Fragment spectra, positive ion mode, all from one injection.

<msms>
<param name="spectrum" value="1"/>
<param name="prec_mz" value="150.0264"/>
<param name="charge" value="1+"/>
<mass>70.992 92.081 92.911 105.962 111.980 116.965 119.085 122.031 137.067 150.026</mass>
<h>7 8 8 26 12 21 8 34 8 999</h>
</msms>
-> Neutral losses: CO to 122.031. No confident formula. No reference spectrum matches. Retention time: 477 s.

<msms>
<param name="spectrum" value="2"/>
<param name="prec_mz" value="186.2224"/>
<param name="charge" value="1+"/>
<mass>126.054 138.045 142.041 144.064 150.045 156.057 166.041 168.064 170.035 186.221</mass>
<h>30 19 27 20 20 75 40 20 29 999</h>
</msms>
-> No confident formula. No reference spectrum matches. Retention time: 509 s.

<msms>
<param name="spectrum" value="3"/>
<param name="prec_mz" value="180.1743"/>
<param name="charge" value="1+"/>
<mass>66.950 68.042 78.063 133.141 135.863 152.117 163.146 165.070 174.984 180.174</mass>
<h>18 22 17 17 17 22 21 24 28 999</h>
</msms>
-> Tentative composition C12H22N+. Possibly formed in the source. Retention time: 486 s.

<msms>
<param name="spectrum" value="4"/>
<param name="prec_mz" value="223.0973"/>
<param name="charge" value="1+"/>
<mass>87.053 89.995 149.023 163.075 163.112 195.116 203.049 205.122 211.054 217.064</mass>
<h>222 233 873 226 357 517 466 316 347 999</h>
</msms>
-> Neutral losses: C2H4O2 to 163.075. Small ions: 163.112 C11H15O+. No confident formula. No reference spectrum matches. Retention time: 475 s.

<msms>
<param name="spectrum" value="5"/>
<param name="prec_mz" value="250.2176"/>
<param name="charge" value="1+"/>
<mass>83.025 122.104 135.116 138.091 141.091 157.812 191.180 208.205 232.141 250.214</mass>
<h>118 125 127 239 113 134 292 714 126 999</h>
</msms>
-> Small ions: 138.091 C8H12NO+, 135.116 C10H15+. No confident formula. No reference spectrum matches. Retention time: 506 s.

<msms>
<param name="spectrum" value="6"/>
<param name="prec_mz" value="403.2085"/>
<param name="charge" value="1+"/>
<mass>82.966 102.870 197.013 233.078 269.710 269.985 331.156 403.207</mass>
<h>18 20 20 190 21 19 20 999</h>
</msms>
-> Tentative composition C21H32NaO6+. Confidence 0.79. Retention time: 587 s.
Assigned peaks: 233.078 C11H14NaO4+ loss of C10H18O2; 403.207 C21H32NaO6+ precursor

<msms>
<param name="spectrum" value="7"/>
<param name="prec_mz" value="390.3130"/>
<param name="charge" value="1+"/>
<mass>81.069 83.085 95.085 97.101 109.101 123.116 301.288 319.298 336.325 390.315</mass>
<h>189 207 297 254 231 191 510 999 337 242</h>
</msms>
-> Small ions: 123.116 C9H15+, 109.101 C8H13+, 97.101 C7H13+, 95.085 C7H11+, 83.085 C6H11+, 81.069 C6H9+. No confident formula. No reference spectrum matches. Retention time: 636 s.

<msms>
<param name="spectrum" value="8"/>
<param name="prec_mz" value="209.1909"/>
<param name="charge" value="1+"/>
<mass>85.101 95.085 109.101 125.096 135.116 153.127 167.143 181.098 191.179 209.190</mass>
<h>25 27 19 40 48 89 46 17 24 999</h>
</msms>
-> Ion C14H25O+, likely [M+H]+ of C14H24O; structure open. Confidence 0.88. Retention time: 504 s.
Candidates, with the chance of each: 3-hexyl-5,5-dimethylcyclohex-2-en-1-one, CCCCCCC1=CC(=O)CC(C)(C)C1 as [M+H]+: 0.05; tetradeca-3,5-dien-2-one, CCCCCCCCC=CC=CC(C)=O as [M+H]+: 0.05; 2,4,7,9-Tetramethyl-5-decyne-4,7-diol, CC(C)CC(C)(O)C#CC(C)(O)CC(C)C as [M+H-H2O]+: 0.04; something else: 0.86
Assigned peaks: 85.101 C6H13+ loss of C8H12O; 95.085 C7H11+ loss of C7H14O; 109.101 C8H13+ loss of C6H12O; 125.096 C8H13O+ loss of C6H12; 135.116 C10H15+ loss of C4H10O; 153.127 C10H17O+ loss of C4H8; 167.143 C11H19O+ loss of C3H6; 191.179 C14H23+ loss of H2O; 209.190 C14H25O+ precursor

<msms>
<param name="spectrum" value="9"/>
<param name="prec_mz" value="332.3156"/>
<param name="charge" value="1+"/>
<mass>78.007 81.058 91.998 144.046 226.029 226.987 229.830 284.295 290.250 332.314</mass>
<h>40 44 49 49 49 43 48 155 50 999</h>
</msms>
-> Tentative composition C19H42NO3+. This scan alone may not settle the call. Retention time: 526 s.

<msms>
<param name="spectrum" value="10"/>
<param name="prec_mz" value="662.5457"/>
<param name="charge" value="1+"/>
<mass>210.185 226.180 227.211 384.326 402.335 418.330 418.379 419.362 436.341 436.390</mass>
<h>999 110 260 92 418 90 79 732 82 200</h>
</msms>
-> Candidate ion formulas, none certain: C39H72N3O5+ 0.13. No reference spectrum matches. Retention time: 591 s.

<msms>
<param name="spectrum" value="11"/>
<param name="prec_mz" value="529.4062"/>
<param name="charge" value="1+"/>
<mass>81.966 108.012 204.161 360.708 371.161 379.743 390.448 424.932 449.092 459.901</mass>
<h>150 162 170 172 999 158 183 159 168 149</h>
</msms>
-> Tentative composition C28H58NaO7+. Another ion of the same compound would help confirm this. Retention time: 685 s.

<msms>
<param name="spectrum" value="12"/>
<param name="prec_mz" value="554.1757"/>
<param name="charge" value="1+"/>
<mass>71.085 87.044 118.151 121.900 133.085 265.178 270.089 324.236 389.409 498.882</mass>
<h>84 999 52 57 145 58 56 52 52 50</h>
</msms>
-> Small ions: 133.085 C6H13O3+, 87.044 C4H7O2+, 71.085 C5H11+. No confident formula. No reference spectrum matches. Retention time: 646 s.

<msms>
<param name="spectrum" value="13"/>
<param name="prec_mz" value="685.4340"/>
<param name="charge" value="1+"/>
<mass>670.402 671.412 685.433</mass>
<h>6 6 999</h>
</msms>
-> The ion is C42H63NaO4P+. Another ion of the same compound would help confirm this. Retention time: 751 s.

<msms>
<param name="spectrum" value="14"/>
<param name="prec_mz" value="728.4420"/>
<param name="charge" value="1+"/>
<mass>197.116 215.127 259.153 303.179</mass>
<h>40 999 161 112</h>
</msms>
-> Ion C34H66NO15+, likely [M+NH4]+ of C34H62O15; structure open. Confidence 0.76. Retention time: 471 s.
Candidates for C34H62O15 [M+NH4]+, with the chance of each: O=C(O)CCCCCCCC(=O)OCCOCCOCCOCCOCCOCCOCCOCCOC(=O)CCCCCCCC(=O)O (in silico): 0.15; something else: 0.85
Assigned peaks: 197.116 C11H17O3+; 215.127 C11H19O4+; 259.153 C13H23O5+; 303.179 C15H27O6+

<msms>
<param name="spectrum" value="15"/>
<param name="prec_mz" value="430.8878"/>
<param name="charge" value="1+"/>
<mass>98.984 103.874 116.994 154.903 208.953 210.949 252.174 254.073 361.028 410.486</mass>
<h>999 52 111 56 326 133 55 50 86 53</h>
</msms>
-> Reads as inorganic or metal-containing ion. Confidence 0.80. Retention time: 904 s.

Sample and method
Source given for the study: environmental samples
Mass spectrometer: Q Exactive
Material: deep seawater dissolved organic matter
Setting: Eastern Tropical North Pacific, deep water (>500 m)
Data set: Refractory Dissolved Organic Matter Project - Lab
Keywords: dissolved organic matter
